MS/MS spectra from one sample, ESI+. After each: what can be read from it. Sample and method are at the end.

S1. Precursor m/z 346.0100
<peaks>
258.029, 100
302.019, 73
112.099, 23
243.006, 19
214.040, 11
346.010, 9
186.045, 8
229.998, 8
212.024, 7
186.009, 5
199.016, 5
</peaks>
Ranked ion formulas (unconfirmed): C9H13KN3O7S+, score 0.17. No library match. Eluted at 2.2 min.

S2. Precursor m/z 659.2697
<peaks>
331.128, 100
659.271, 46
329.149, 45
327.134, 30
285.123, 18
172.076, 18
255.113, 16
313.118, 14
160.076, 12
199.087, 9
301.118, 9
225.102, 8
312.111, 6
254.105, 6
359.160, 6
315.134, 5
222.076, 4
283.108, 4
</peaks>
Ranked ion formulas (unconfirmed): C35H39N4O9+, score 0.09. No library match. Eluted at 2.3 min.

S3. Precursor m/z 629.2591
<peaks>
629.260, 100 "C34H37N4O8+ precursor"
597.234, 37 "C33H33N4O7+"
529.244, 27 "C30H33N4O5+"
497.218, 19 "C29H29N4O4+"
285.123, 18 "C16H17N2O3+"
528.237, 17 "C32H34NO6+"
243.113, 13 "C14H15N2O2+"
325.118, 10 "C18H17N2O4+"
329.149, 10 "C18H21N2O4+"
399.155, 10 "C21H23N2O6+"
496.210, 10 "C31H30NO5+"
287.139, 9 "C16H19N2O3+"
611.250, 9 "C34H35N4O7+"
579.224, 8 "C33H31N4O6+"
569.240, 7 "C32H33N4O6+"
299.139, 7 "C17H19N2O3+"
286.131, 7 "C16H18N2O3+•"
313.118, 6 "C17H17N2O4+"
</peaks>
C34H37N4O8+; most likely C34H36N4O8 as [M+H]+. No structure assigned. Eluted at 2.4 min.

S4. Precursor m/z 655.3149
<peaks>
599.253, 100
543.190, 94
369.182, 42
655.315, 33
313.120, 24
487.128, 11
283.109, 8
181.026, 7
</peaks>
Precursor loses C4H8 to 599.253. Ranked ion formulas (unconfirmed): C40H44N2NaO5+, score 0.19. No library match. Eluted at 6.2 min.

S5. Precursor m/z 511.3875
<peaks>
452.376, 100 "C30H48N2O+•"
493.464, 25
492.571, 21
210.147, 19
451.371, 11
491.703, 9
502.937, 8
192.123, 8
464.732, 7
453.315, 6
467.335, 6
211.173, 5
193.098, 5 "C10H13N2O2+"
381.224, 5
449.353, 5 "C30H45N2O+"
184.104, 5
494.429, 5
465.663, 4
</peaks>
Ion formula probably C32H51N2O3+. This ion alone may not settle the call. Eluted at 7.9 min.

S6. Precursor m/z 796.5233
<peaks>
162.955, 100 "C2H5KO4P+"
737.450, 46 "C39H71KO8P+"
184.073, 35
575.502, 19 "C37H67O4+"
613.459, 3
</peaks>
Ion formula probably C42H80KNO8P+. Eluted at 19.2 min.

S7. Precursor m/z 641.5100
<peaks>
641.511, 100 "C39H70NaO5+ precursor"
283.263, 32 "C18H35O2+"
284.266, 11
255.232, 5 "C16H31O2+"
311.294, 4 "C20H39O2+"
339.289, 3 "C21H39O3+"
337.274, 2 "C21H37O3+"
312.297, 2
359.255, 2 "C21H36NaO3+"
256.235, 1
361.270, 1
303.228, 1
</peaks>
C39H70NaO5+; most likely C39H70O5 as [M+Na]+. No structure assigned. Class: Glycerolipids. Eluted at 22.6 min.

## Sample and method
Organism or sample type: Homo sapiens
MS platform: LTQ Velos ETD
Study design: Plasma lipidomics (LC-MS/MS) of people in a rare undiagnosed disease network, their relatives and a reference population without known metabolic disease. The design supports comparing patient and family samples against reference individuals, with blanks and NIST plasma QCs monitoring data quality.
Material: blood plasma
Method: LC-MS/MS lipidomics positive mode
Clinical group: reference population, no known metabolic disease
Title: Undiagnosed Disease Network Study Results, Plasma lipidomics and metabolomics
